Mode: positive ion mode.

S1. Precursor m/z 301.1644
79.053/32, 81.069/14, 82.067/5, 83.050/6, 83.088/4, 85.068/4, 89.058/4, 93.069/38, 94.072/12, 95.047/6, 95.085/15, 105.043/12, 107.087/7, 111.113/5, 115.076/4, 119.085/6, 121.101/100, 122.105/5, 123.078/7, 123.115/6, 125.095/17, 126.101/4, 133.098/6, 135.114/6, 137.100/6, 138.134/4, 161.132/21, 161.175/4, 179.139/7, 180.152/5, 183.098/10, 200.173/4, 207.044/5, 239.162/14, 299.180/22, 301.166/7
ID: Ion C15H25O6+, likely [M+H]+ of C15H24O6; structure open. A better scan would help confirm this. Retention time: 207 s.
Peak formulas, by exact mass: 301.166 C15H25O6+ (precursor); 239.162 C14H23O3+ (CH2O3 lost); 161.132 C12H17+; 125.095 C8H13O+; 123.115 C9H15+; 121.101 C9H13+; 119.085 C9H11+; 95.085 C7H11+; 93.069 C7H9+; 83.050 C5H7O+; 81.069 C6H9+; 79.053 C6H7+

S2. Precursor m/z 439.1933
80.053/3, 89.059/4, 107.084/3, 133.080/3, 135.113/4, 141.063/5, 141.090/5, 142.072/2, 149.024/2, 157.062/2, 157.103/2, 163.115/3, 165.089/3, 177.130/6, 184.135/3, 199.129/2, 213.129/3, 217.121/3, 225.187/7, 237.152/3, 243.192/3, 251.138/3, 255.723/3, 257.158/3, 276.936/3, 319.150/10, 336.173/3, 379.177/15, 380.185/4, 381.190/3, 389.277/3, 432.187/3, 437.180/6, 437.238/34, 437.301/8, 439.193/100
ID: Best ion formula, uncertain: C20H32NaO9+. A better scan would help confirm this. Retention time: 207 s.

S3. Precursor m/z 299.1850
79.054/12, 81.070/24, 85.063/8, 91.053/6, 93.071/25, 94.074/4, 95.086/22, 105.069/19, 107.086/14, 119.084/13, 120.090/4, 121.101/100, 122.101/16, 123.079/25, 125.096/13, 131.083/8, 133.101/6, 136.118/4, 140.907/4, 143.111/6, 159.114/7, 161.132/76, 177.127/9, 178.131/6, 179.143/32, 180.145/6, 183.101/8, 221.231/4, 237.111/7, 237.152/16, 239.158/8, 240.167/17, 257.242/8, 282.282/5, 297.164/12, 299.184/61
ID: [M+H]+ of C16H26O5; best candidate, uncertain: Artemether, COC1OC2OC3(C)CCC4C(C)CCC(C1C)C24OO3. Retention time: 208 s.
Peak formulas, by exact mass: 299.184 C16H27O5+ (precursor); 237.111 C13H17O4+ (C3H10O lost); 183.101 C10H15O3+; 177.127 C12H17O+; 161.132 C12H17+; 133.101 C10H13+; 125.096 C8H13O+; 123.079 C8H11O+; 121.101 C9H13+; 105.069 C8H9+; 95.086 C7H11+; 91.053 C7H7+; 81.070 C6H9+; 79.054 C6H7+
Candidates for C16H26O5 [M+H]+, with the chance of each: 0.56 Artemether, COC1OC2OC3(C)CCC4C(C)CCC(C1C)C24OO3; 0.09 COC1OC(OC(C)=O)C23OCCC2C(C)CCC3C1C; 0.04 CC1(C)OC2CCC3(C)OC(=O)OCC3C2(C)CCC1O; 0.31 something else

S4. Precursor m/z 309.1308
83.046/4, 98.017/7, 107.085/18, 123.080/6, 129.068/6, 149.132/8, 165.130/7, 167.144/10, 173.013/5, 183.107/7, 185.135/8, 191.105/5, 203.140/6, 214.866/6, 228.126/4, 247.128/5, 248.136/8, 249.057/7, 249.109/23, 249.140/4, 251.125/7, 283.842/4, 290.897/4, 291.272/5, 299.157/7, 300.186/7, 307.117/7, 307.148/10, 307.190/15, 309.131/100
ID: Neutral losses: C2H4O2 to 249.109, C6H12O6 to 129.068. Small ions: 149.132 C11H17+, 123.080 C8H11O+, 107.085 C8H11+. No formula scored well. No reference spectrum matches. Retention time: 208 s.

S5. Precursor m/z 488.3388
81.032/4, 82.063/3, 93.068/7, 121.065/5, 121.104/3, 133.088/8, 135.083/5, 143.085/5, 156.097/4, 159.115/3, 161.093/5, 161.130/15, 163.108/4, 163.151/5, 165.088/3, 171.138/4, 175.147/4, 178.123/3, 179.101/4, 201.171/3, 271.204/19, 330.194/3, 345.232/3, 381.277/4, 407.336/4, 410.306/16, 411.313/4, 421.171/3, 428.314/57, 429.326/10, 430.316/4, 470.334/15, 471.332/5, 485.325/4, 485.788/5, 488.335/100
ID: Best ion formula, uncertain: C29H46NO5+. A better scan would help confirm this. Retention time: 208 s.
Peak formulas, by exact mass: 488.335 C29H46NO5+ (precursor); 428.314 C27H42NO3+ (C2H4O2 lost); 381.277 C26H37O2+; 271.204 C19H27O+; 175.147 C13H19+; 159.115 C12H15+; 143.085 C11H11+; 121.065 C8H9O+

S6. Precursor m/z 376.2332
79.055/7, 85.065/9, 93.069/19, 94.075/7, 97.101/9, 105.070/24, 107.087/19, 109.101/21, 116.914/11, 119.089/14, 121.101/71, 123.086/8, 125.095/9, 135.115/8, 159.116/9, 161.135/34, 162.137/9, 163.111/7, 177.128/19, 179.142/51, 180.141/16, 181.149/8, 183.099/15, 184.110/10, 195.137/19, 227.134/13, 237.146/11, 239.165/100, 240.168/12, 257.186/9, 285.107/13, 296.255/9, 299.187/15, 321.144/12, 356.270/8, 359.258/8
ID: Best ion formula, uncertain: C18H34NO7+. Retention time: 210 s.
Peak formulas, by exact mass: 239.165 C17H21N+•; 195.137 C12H19O2+; 184.110 C13H14N+; 179.142 C12H19O+; 163.111 C11H15O+; 159.116 C12H15+; 125.095 C8H13O+; 121.101 C9H13+; 109.101 C8H13+; 105.070 C8H9+; 97.101 C7H13+; 93.069 C7H9+; 85.065 C5H9O+; 79.055 C6H7+

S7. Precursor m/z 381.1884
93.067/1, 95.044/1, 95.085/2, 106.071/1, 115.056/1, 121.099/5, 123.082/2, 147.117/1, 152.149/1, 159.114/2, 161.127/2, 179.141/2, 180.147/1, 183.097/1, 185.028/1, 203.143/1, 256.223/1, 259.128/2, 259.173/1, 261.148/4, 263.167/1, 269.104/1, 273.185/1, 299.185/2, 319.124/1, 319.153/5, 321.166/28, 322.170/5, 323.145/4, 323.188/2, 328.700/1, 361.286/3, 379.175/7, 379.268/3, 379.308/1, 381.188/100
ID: Best ion formula, uncertain: C18H30NaO7+. Retention time: 210 s.
Peak formulas, by exact mass: 381.188 C18H30NaO7+ (precursor); 323.145 C15H24NaO6+ (C3H6O lost); 321.166 C16H26NaO5+ (C2H4O2 lost); 261.148 C16H21O3+; 259.128 C14H20NaO3+; 179.141 C12H19O+; 95.085 C7H11+

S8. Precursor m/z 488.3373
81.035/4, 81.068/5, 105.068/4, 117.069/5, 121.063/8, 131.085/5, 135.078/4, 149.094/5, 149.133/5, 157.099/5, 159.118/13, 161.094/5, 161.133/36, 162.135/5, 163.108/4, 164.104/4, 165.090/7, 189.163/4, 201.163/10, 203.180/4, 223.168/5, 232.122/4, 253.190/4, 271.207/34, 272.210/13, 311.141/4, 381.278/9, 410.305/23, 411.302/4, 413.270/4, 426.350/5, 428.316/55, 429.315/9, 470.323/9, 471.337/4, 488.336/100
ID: Ion formula C29H46NO5+; adduct and structure open. A better scan would help confirm this. Retention time: 210 s.

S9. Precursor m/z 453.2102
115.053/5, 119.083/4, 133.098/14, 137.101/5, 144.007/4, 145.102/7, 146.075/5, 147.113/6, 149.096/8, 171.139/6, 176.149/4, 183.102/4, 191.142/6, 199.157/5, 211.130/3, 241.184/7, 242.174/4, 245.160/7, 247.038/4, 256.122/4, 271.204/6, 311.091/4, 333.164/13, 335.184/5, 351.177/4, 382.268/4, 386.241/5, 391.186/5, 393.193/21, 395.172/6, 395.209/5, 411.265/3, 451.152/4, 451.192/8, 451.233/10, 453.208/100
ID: Best ion formula, uncertain: C21H34NaO9+. A better scan would help confirm this. Retention time: 211 s.

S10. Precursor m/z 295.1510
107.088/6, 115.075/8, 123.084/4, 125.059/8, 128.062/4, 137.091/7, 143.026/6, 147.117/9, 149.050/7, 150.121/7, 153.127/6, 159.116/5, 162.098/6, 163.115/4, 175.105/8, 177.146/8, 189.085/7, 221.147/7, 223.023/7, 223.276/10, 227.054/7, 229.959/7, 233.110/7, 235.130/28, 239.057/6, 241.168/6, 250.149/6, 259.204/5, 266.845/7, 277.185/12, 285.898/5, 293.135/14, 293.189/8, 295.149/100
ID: Best ion formula, uncertain: C14H24NaO5+. A better scan would help confirm this. Retention time: 211 s.

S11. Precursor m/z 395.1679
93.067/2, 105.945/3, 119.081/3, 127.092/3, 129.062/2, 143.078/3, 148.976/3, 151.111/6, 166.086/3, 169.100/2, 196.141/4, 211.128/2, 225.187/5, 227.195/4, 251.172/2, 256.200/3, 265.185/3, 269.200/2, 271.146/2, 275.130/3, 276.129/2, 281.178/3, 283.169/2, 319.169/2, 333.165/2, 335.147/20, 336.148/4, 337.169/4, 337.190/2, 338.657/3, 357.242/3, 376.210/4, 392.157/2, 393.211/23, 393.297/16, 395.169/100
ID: Small ions: 166.086 C9H12NO2+, 151.111 C10H15O+, 119.081 C4H11N2O2+. No formula scored well. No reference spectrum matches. Retention time: 212 s.

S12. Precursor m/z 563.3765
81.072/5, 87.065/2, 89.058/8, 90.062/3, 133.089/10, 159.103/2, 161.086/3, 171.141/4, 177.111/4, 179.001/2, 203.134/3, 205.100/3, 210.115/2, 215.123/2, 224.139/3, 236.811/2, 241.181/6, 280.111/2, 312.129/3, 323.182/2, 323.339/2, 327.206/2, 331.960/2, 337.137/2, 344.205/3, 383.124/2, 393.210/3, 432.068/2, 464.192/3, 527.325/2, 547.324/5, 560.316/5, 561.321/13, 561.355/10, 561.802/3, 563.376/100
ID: Best ion formula, uncertain: C27H56NaO10+. This ion alone may not settle the call. Retention time: 212 s.

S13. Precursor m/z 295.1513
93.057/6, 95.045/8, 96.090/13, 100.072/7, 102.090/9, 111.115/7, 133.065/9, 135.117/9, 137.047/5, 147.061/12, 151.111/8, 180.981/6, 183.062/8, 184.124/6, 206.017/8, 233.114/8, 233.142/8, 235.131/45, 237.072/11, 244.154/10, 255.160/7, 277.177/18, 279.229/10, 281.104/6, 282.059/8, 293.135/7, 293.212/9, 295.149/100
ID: Best ion formula, uncertain: C14H24NaO5+. A better scan would help confirm this. Retention time: 212 s.

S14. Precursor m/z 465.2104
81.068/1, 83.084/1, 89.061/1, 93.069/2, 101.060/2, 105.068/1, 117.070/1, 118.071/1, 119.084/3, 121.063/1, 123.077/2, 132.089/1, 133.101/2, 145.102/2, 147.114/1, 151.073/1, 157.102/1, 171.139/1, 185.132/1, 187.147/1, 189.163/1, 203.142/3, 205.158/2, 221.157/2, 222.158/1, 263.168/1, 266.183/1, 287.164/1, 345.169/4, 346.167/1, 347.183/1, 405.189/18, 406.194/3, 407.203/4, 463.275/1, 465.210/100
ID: Best ion formula, uncertain: C22H34NaO9+. A better scan would help confirm this. Retention time: 214 s.
Peak formulas, by exact mass: 465.210 C22H34NaO9+ (precursor); 405.189 C22H29O7+ (H5NaO2 lost); 347.183 C20H27O5+; 287.164 C18H23O3+; 205.158 C14H21O+; 203.142 C14H19O+; 189.163 C14H21+; 187.147 C14H19+; 185.132 C14H17+; 151.073 C7H12NaO2+; 133.101 C10H13+; 123.077 C6H12NaO+; 119.084 C9H11+; 117.070 C9H9+; 101.060 C5H9O2+; 93.069 C7H9+

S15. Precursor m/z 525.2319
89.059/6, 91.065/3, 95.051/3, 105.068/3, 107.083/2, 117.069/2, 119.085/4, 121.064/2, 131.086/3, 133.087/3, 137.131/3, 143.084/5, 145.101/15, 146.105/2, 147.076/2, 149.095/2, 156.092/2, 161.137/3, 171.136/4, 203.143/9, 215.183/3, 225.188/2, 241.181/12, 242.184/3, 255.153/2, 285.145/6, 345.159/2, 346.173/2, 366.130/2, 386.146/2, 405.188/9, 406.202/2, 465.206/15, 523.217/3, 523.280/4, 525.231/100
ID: Ion C24H38NaO11+, likely [M+Na]+ of C24H38O11; structure open. Retention time: 214 s.
Peak formulas, by exact mass: 525.231 C24H38NaO11+ (precursor); 465.206 C22H34NaO9+ (C2H4O2 lost); 346.173 C18H27NaO5+•; 285.145 C16H22NaO3+; 203.143 C14H19O+; 171.136 C10H19O2+; 156.092 C12H12+•; 149.095 C10H13O+; 145.101 C11H13+; 143.084 C11H11+; 137.131 C10H17+; 121.064 C8H9O+; 119.085 C9H11+; 117.069 C9H9+; 89.059 C4H9O2+

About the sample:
Organism: Homo sapiens
Acquired on: maXis
Method: maXis QTOF LC-MS
Study: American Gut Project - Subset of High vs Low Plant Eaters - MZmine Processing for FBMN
